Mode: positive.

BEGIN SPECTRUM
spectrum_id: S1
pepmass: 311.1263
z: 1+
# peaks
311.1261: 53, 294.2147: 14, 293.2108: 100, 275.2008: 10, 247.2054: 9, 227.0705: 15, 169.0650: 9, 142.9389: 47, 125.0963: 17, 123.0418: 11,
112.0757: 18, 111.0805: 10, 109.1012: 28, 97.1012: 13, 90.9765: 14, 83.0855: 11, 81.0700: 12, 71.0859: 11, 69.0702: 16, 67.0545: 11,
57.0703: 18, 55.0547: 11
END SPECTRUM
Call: Small ions: 125.0963 C8H13O+, 112.0757 C6H10NO+, 111.0805 C7H11O+, 109.1012 C8H13+, 97.1012 C7H13+, 83.0855 C6H11+, 81.0700 C6H9+, 71.0859 C5H11+, 69.0702 C5H9+, 67.0545 C5H7+, 57.0703 C4H9+, 55.0547 C4H7+. RT 5.2 min.

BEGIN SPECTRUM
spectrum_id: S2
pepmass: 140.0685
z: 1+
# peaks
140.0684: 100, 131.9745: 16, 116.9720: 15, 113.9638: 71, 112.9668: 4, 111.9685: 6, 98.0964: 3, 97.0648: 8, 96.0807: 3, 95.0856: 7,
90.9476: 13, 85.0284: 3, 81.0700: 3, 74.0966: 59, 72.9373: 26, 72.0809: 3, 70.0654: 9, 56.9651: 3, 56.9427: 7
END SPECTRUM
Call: Small ions: 70.0654 C4H8N+. RT 5.2 min.

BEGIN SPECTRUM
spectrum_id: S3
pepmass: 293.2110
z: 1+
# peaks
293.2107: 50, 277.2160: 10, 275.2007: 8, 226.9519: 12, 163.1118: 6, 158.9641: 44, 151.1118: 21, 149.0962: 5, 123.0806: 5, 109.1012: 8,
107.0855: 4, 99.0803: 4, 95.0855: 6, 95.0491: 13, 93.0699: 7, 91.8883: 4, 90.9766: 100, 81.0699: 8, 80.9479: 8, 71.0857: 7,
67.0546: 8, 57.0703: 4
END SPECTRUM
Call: The ion is C18H29O3+. A better scan would help confirm this. Much of the strong signal is not assigned to this ion. RT 5.2 min.

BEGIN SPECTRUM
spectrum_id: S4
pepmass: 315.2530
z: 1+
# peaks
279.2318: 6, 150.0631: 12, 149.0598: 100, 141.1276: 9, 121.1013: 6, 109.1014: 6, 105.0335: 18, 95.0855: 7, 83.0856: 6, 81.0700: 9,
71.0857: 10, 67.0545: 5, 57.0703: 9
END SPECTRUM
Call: The ion is C18H35O4+. RT 5.2 min.

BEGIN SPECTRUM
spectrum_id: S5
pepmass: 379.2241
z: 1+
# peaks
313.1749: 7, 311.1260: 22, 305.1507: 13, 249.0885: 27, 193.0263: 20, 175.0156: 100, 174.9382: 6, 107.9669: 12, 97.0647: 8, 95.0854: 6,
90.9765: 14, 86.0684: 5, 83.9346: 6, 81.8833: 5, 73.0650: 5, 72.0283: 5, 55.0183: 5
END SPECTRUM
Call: Tentative composition C23H32NaO3+. Another ion of the same compound would help confirm this. RT 5.2 min.
Peak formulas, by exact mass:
  55.0183 C3H3O+
  73.0650 C4H9O+
  95.0854 C7H11+
  97.0647 C6H9O+
  193.0263 C11H6NaO2+
  249.0885 C15H14NaO2+
  305.1507 C19H22NaO2+ (loss of C4H10O)

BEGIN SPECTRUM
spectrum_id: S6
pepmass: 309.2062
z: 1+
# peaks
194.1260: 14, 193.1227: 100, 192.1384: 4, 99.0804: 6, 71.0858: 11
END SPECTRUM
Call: Ion C18H29O4+, likely [M+H]+ of C18H28O4; structure open. RT 5.3 min.
Peak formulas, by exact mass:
  71.0858 C5H11+
  99.0804 C6H11O+
  193.1227 C12H17O2+

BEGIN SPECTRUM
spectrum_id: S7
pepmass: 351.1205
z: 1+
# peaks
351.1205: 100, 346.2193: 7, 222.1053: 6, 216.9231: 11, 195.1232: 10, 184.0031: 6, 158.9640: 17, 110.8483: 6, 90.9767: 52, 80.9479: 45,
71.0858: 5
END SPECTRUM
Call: The ion is C19H20NaO5+. Another ion of the same compound would help confirm this. Much of the strong signal is not assigned to this ion. RT 5.3 min.

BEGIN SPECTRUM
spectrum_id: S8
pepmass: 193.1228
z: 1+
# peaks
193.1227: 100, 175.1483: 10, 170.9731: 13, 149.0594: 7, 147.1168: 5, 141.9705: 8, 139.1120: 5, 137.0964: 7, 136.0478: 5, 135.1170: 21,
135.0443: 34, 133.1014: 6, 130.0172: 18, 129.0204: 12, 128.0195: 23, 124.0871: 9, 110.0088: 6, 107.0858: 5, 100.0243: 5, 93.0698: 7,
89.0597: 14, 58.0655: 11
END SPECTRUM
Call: Ion C12H17O2+, likely [M+H]+ of C12H16O2; structure open. A better scan would help confirm this. RT 5.3 min.
Possible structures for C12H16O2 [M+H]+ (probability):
  Senkyunolide A, CCCCC1OC(=O)C2=C1CCC=C2, p=0.24
  ibufenac, CC(C)Cc1ccc(CC(=O)O)cc1, p=0.06
  4-oxatetracyclo[5.5.1.02,6.08,12]tridecan-3-one, O=C1OCC2C3CC(C4CCCC34)C12, p=0.04
  other, p=0.66
Peak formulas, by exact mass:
  93.0698 C7H9+
  107.0858 C8H11+ (loss of C4H6O2)
  133.1014 C10H13+ (loss of C2H4O2)
  135.0443 C8H7O2+ (loss of C4H10)
  135.1170 C10H15+ (loss of C2H2O2)
  137.0964 C9H13O+ (loss of C3H4O)
  139.1120 C9H15O+ (loss of C3H2O)
  147.1168 C11H15+ (loss of CH2O2)
  149.0594 C9H9O2+ (loss of C3H8)
  193.1227 C12H17O2+ precursor

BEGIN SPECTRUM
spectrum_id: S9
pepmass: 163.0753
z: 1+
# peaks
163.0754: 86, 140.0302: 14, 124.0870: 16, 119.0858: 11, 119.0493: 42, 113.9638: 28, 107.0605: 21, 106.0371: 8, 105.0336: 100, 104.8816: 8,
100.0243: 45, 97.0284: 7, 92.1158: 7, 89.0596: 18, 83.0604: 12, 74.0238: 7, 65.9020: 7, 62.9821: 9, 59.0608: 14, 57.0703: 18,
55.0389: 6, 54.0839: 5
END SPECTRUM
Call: The ion is C10H11O2+. Possibly formed in the source. RT 5.3 min.

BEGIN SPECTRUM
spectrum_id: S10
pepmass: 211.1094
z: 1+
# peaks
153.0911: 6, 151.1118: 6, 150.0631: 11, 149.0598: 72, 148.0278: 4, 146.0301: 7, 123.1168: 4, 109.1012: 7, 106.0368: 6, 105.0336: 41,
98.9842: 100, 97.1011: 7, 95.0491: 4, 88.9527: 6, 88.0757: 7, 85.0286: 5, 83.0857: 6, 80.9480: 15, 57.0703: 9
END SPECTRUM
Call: Tentative composition C8H20O4P+. RT 5.3 min.

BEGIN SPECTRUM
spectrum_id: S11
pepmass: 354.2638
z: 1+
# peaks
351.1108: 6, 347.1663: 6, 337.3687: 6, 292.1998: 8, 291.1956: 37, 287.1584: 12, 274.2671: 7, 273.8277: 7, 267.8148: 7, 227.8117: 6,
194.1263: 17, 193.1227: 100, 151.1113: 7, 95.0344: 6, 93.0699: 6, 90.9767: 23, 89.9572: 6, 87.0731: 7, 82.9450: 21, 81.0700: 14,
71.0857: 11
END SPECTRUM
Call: Ion C20H36NO4+, likely [M+NH4]+ of C20H32O4; structure open. RT 5.3 min.
Peak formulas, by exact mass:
  71.0857 C5H11+
  81.0700 C6H9+
  93.0699 C7H9+
  95.0344 C2H7O4+
  151.1113 C10H15O+
  193.1227 C12H17O2+
  291.1956 C18H27O3+ (loss of C2H9NO)

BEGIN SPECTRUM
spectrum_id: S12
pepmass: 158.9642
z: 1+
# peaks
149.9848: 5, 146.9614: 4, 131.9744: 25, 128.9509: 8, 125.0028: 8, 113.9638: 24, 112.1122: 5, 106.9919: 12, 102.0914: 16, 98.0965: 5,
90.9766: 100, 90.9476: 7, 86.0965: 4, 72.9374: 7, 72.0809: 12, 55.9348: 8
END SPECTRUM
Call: Likely inorganic or metal-containing ion. A better scan would help confirm this. RT 5.3 min.

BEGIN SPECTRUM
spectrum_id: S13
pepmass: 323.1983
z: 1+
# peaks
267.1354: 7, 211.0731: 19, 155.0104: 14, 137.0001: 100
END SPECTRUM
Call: Likely butyl 3-dibutoxyphosphorylpropanoate, CCCCOC(=O)CCP(=O)(OCCCC)OCCCC (C15H31O5P, [M+H]+). RT 5.3 min.
Possible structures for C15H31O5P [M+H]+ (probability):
  butyl 3-dibutoxyphosphorylpropanoate, CCCCOC(=O)CCP(=O)(OCCCC)OCCCC, p=0.73
  other, p=0.27
Peak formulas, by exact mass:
  137.0001 C3H6O4P+
  155.0104 C3H8O5P+
  211.0731 C7H16O5P+
  267.1354 C11H24O5P+ (loss of C4H8)

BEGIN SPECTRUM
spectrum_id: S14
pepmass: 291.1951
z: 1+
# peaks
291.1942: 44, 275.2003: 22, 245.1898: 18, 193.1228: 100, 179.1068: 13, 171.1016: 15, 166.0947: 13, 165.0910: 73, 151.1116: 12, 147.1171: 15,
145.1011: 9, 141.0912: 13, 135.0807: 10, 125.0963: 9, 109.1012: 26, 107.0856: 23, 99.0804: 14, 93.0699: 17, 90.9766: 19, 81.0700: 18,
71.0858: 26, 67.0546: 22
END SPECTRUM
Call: The ion is C18H27O3+. A better scan would help confirm this. RT 5.3 min.
Peak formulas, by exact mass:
  67.0546 C5H7+
  71.0858 C5H11+
  81.0700 C6H9+
  93.0699 C7H9+
  99.0804 C6H11O+
  107.0856 C8H11+
  109.1012 C8H13+
  125.0963 C8H13O+
  135.0807 C9H11O+
  141.0912 C8H13O2+
  145.1011 C11H13+
  147.1171 C11H15+
  151.1116 C10H15O+
  165.0910 C10H13O2+
  171.1016 C9H15O3+
  179.1068 C11H15O2+
  193.1228 C12H17O2+ (loss of C6H10O)
  245.1898 C17H25O+ (loss of CH2O2)
  291.1942 C18H27O3+ precursor

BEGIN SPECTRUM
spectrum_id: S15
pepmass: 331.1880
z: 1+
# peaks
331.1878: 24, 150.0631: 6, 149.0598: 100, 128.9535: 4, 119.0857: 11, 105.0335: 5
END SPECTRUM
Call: [M+Na]+ of C18H28O4; best candidate, uncertain: 2-(2-heptoxyethoxy)ethyl benzoate, CCCCCCCOCCOCCOC(=O)c1ccccc1. RT 5.3 min.
Possible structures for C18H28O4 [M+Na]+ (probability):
  2-(2-heptoxyethoxy)ethyl benzoate, CCCCCCCOCCOCCOC(=O)c1ccccc1, p=0.67
  other, p=0.33
Peak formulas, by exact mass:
  105.0335 C7H5O+
  119.0857 C9H11+
  149.0598 C9H9O2+
  331.1878 C18H28NaO4+ precursor

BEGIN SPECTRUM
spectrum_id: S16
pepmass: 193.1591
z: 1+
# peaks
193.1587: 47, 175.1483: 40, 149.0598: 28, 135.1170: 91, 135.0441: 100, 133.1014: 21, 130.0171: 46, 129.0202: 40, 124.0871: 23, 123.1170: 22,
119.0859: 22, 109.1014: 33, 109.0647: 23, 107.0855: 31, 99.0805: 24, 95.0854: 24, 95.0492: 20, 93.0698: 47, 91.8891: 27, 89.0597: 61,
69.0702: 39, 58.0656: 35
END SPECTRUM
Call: Ion C13H21O+, likely [M+H]+ of C13H20O; structure open. RT 5.4 min.
Possible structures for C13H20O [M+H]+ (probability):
  Ionone, CC(=O)C=CC1C(C)=CCCC1(C)C, p=0.26
  pseudoionone, CC(=O)C=CC=C(C)CCC=C(C)C, p=0.04
  other, p=0.70
Peak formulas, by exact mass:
  69.0702 C5H9+
  93.0698 C7H9+
  95.0492 C6H7O+ (loss of C7H14)
  95.0854 C7H11+ (loss of C6H10O)
  99.0805 C6H11O+ (loss of C7H10)
  107.0855 C8H11+ (loss of C5H10O)
  109.0647 C7H9O+ (loss of C6H12)
  109.1014 C8H13+ (loss of C5H8O)
  119.0859 C9H11+ (loss of C4H10O)
  123.1170 C9H15+ (loss of C4H6O)
  133.1014 C10H13+ (loss of C3H8O)
  135.1170 C10H15+ (loss of C3H6O)
  175.1483 C13H19+ (loss of H2O)
  193.1587 C13H21O+ precursor

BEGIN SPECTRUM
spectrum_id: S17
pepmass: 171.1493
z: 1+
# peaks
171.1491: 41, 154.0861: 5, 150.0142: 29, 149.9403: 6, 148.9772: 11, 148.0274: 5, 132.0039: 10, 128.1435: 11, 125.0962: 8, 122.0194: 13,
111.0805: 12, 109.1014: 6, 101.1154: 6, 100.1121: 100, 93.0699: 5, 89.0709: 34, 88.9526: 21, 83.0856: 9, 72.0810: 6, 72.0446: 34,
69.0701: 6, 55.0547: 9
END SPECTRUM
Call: Ion C9H19N2O+, likely [M+H]+ of C9H18N2O; structure open. RT 5.4 min.
Peak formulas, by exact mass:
  55.0547 C4H7+
  69.0701 C5H9+
  72.0446 C3H6NO+ (loss of C6H13N)
  72.0810 C4H10N+ (loss of C5H9NO)
  83.0856 C6H11+ (loss of C3H8N2O)
  89.0709 C3H9N2O+ (loss of C6H10)
  93.0699 C7H9+ (loss of C2H10N2O)
  100.1121 C6H14N+ (loss of C3H5NO)
  109.1014 C8H13+ (loss of CH6N2O)
  111.0805 C7H11O+ (loss of C2H8N2)
  125.0962 C8H13O+ (loss of CH6N2)
  128.1435 C8H18N+ (loss of HNCO)
  171.1491 C9H19N2O+ precursor

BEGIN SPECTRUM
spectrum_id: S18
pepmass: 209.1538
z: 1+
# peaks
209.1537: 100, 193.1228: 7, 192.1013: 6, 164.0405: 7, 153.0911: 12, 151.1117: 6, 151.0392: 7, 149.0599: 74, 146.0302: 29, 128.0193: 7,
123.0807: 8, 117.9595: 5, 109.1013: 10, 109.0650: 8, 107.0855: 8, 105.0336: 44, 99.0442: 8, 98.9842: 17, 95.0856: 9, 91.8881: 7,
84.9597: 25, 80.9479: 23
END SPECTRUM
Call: Tentative composition C13H21O2+. Much of the strong signal is not assigned to this ion. RT 5.4 min.

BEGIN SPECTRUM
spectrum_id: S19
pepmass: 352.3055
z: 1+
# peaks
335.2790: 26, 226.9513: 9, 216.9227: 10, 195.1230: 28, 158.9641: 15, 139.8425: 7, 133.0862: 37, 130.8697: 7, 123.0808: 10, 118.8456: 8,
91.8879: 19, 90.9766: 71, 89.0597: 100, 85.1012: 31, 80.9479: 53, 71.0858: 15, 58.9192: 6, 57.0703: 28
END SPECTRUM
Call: Tentatively 2-[2-[2-(2-decoxyethoxy)ethoxy]ethoxy]ethanol, CCCCCCCCCCOCCOCCOCCOCCO or a related isomer (C18H38O5, [M+NH4]+). Class: Organooxygen compounds. RT 5.4 min.
Possible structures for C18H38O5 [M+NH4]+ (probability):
  2-[2-[2-(2-decoxyethoxy)ethoxy]ethoxy]ethanol, CCCCCCCCCCOCCOCCOCCOCCO, p=0.60
  2-[2-[2-[2-(8-methylnonoxy)ethoxy]ethoxy]ethoxy]ethanol, CC(C)CCCCCCCOCCOCCOCCOCCO, p=0.07
  other, p=0.33
Peak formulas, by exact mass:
  57.0703 C4H9+
  71.0858 C5H11+
  85.1012 C6H13+
  123.0808 C8H11O+
  195.1230 C8H19O5+
  335.2790 C18H39O5+ (loss of NH3)

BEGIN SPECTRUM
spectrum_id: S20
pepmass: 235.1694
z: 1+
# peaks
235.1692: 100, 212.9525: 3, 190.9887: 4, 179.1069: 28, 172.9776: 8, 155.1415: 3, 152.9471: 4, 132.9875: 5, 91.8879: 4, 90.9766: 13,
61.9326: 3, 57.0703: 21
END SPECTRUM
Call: Likely 3,5-Ditert-butyl-4-hydroxybenzaldehyde, CC(C)(C)c1cc(C=O)cc(C(C)(C)C)c1O (C15H22O2, [M+H]+). RT 5.4 min.
Possible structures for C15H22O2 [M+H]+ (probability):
  3,5-Ditert-butyl-4-hydroxybenzaldehyde, CC(C)(C)c1cc(C=O)cc(C(C)(C)C)c1O, p=0.82
  3,5-Di-tert-butylsalicylaldehyde, CC(C)(C)c1cc(C=O)c(O)c(C(C)(C)C)c1, p=0.08
  other, p=0.10
Peak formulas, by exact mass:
  57.0703 C4H9+
  179.1069 C11H15O2+ (loss of C4H8)
  235.1692 C15H23O2+ precursor

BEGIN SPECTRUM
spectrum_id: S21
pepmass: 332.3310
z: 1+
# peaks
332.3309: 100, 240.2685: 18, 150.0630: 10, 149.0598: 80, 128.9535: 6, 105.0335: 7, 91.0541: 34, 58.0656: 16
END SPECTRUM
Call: The ion is C23H42N+. RT 5.4 min.

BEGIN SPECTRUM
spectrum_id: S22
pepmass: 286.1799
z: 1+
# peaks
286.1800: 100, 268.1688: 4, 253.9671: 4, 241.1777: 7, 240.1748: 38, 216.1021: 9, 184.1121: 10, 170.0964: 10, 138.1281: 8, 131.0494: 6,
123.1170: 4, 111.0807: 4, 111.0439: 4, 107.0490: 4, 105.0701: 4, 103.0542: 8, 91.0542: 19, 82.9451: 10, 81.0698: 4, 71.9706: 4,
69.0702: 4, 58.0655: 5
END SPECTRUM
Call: [M+H]+ of C18H23NO2; best candidate, uncertain: 2-(2-pentylpyrrol-1-yl)-3-phenylpropanoic acid, CCCCCc1cccn1C(Cc1ccccc1)C(=O)O. RT 5.5 min.
Possible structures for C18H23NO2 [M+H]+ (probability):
  2-(2-pentylpyrrol-1-yl)-3-phenylpropanoic acid, CCCCCc1cccn1C(Cc1ccccc1)C(=O)O, p=0.61
  other, p=0.39
Peak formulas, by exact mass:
  58.0655 C3H8N+
  69.0702 C5H9+
  81.0698 C6H9+
  91.0542 C7H7+
  103.0542 C8H7+
  105.0701 C8H9+
  107.0490 C7H7O+
  111.0439 C6H7O2+
  111.0807 C7H11O+
  123.1170 C9H15+
  131.0494 C9H7O+
  138.1281 C9H16N+
  170.0964 C12H12N+
  184.1121 C13H14N+
  216.1021 C13H14NO2+ (loss of C5H10)
  240.1748 C17H22N+ (loss of CH2O2)
  268.1688 C18H22NO+ (loss of H2O)
  286.1800 C18H24NO2+ precursor

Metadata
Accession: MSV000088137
